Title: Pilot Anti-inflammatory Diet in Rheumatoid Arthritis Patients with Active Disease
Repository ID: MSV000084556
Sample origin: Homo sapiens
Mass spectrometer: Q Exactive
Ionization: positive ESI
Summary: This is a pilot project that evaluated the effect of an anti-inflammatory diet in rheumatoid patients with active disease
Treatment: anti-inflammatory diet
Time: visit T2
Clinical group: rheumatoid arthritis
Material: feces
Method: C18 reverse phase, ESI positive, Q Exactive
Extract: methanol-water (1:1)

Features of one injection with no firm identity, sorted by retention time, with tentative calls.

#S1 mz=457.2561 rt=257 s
{"ms2": [[91.908, 34], [91.920, 44], [105.070, 36, "C8H9+"], [133.021, 33], [165.092, 51, "C10H13O2+"], [323.162, 398, "C19H24NaO3+"], [341.172, 144, "C19H26NaO4+"], [457.255, 999, "C25H38NaO6+ (precursor)"]]}
Tentatively 6`-Hydroxymethyl Simvastatin, CCC(C)(C)C(=O)OC1CC(CO)C=C2C=CC(C)C(CCC3CC(O)CC(=O)O3)C21 or a related isomer (C25H38O6, [M+Na]+).
Candidates for C25H38O6 [M+Na]+, with the chance of each: 6`-Hydroxymethyl Simvastatin, CCC(C)(C)C(=O)OC1CC(CO)C=C2C=CC(C)C(CCC3CC(O)CC(=O)O3)C21, p=0.06 | 6-Hydroxysimvastatin, (6S)-, CCC(C)(C)C(=O)OC1CC(C)(O)C=C2C=CC(C)C(CCC3CC(O)CC(=O)O3)C21, p=0.06 | CCC(C)(C)C(=O)OC1CC(C)C(O)C2=C1C(CCC1CC(O)CC(=O)O1)C(C)C=C2, p=0.05 | CCC(C)(C)C(=O)OC1CC(C)CC2=CC(=O)C(C)C(CCC3CC(O)CC(=O)O3)C21 (in silico), p=0.03 | not listed, p=0.80

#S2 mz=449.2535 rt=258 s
{"ms2": [[71.087, 80, "C5H11+"], [85.066, 63, "C5H9O+"], [107.086, 75, "C8H11+"], [133.102, 69, "C10H13+"], [143.086, 181, "C11H11+"], [145.101, 125, "C11H13+"], [155.086, 222, "C12H11+"], [157.101, 315, "C12H13+"], [159.116, 185, "C12H15+"], [169.100, 106], [181.102, 68, "C14H13+"], [183.117, 999, "C14H15+"], [185.133, 181, "C14H17+"], [195.117, 95, "C15H15+"], [203.107, 146, "C13H15O2+"], [207.116, 69, "C16H15+"], [209.133, 422, "C16H17+"], [223.148, 121, "C17H19+"], [227.143, 101, "C16H19O+"], [229.123, 129, "C15H17O2+"], [233.132, 392, "C18H17+"], [249.230, 68], [251.143, 412], [269.154, 270, "C18H21O2+"], [297.146, 72], [310.998, 70], [345.907, 64], [440.172, 71]]}
Tentatively CCC(C)(C)C(=O)OC1CC(C(=O)O)C=C2C=CC(C)C(CCC3CC(O)CC(=O)O3)C21 or a related isomer (C25H36O7, [M+H]+).
Candidates for C25H36O7 [M+H]+, with the chance of each: CCC(C)(C)C(=O)OC1CC(C(=O)O)C=C2C=CC(C)C(CCC3CC(O)CC(=O)O3)C21, p=0.26 | CCC(C)(C)C(=O)OC1(C(=O)O)CC=CC2=CCC(C)C(CCC3CC(O)CC(=O)O3)C21, p=0.05 | not listed, p=0.69

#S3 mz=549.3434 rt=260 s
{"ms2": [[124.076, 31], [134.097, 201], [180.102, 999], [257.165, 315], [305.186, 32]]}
Low-mass fragments fit 134.097 C9H12N+. Ranked ion formulas (unconfirmed): C32H45N4O4+, score 0.30.

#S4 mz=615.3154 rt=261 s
{"ms2": [[146.058, 124, "C7H9NNaO+"], [188.068, 41, "C9H11NNaO2+"], [190.084, 45, "C9H13NNaO2+"], [202.084, 806, "C10H13NNaO2+"], [281.162, 34], [313.152, 999], [325.152, 331], [615.314, 81, "C33H44N4NaO6+ (precursor)"]]}
[M+Na]+ of C33H44N4O6, probably Urobilinogen, CCC1=C(C)C(Cc2[nH]c(Cc3[nH]c(CC4NC(=O)C(C)=C4CC)c(C)c3CCC(=O)O)c(CCC(=O)O)c2C)NC1=O. Class: Tetrapyrroles and derivatives.
Candidates for C33H44N4O6 [M+Na]+, with the chance of each: Urobilinogen, CCC1=C(C)C(Cc2[nH]c(Cc3[nH]c(CC4NC(=O)C(C)=C4CC)c(C)c3CCC(=O)O)c(CCC(=O)O)c2C)NC1=O, p=0.74 | CCC1=C(C)C(Cc2[nH]c(Cc3[nH]c(CC4NC(=O)C(CC)=C4C)c(C)c3CCC(=O)O)c(CCC(=O)O)c2C)NC1=O, p=0.08 | not listed, p=0.18

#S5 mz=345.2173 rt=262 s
{"ms2": [[95.086, 37], [123.055, 30], [124.076, 29], [146.060, 167, "C9H8NO+"], [147.056, 234, "C8H7N2O+"], [161.071, 82, "C9H9N2O+"], [172.038, 51], [180.102, 220, "C10H14NO2+"], [184.075, 47, "C12H10NO+"], [205.061, 56, "C10H9N2O3+"], [206.068, 84], [207.076, 54], [216.065, 30], [219.077, 126, "C11H11N2O3+"], [284.201, 294, "C19H26NO+ loss of CH3NO2"], [285.196, 950, "C18H25N2O+ loss of C2H4O2"], [303.167, 31], [345.216, 999, "C20H29N2O3+ (precursor)"]]}
Likely formula C20H28N2O3 ([M+H]+, ion C20H29N2O3+).

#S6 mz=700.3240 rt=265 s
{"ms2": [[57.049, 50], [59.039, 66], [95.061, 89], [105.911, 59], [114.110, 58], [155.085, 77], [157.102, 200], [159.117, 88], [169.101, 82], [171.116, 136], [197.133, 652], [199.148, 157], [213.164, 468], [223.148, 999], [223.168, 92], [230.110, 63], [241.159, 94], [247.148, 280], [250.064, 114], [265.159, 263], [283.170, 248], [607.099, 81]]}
Low-mass fragments fit 169.101 C13H13+, 159.117 C12H15+, 157.102 C12H13+, 155.085 C12H11+, 95.061 C5H7N2+. Ranked ion formulas (unconfirmed): C27H50N5O16+, score 0.09.

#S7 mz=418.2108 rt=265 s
{"ms2": [[130.065, 999, "C9H8N+"], [229.134, 139, "C14H17N2O+"], [271.144, 43, "C16H19N2O2+"], [289.155, 730, "C16H21N2O3+"], [294.136, 179, "C18H18N2O2+•"], [301.155, 179, "C17H21N2O3+"], [418.213, 115, "C25H28N3O3+ (precursor)"]]}
Likely formula C25H27N3O3 ([M+H]+, ion C25H28N3O3+).

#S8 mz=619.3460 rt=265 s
{"ms2": [[148.073, 198, "C7H11NNaO+"], [202.084, 825, "C10H13NNaO2+"], [315.168, 999], [327.168, 219], [619.346, 39, "C33H48N4NaO6+ (precursor)"]]}
[M+Na]+ of C33H48N4O6, probably Stercobilinogen, CCC1C(=O)NC(Cc2[nH]c(Cc3[nH]c(CC4NC(=O)C(C)C4CC)c(C)c3CCC(=O)O)c(CCC(=O)O)c2C)C1C.
Candidates for C33H48N4O6 [M+Na]+, with the chance of each: Stercobilinogen, CCC1C(=O)NC(Cc2[nH]c(Cc3[nH]c(CC4NC(=O)C(C)C4CC)c(C)c3CCC(=O)O)c(CCC(=O)O)c2C)C1C, p=0.77 | not listed, p=0.23
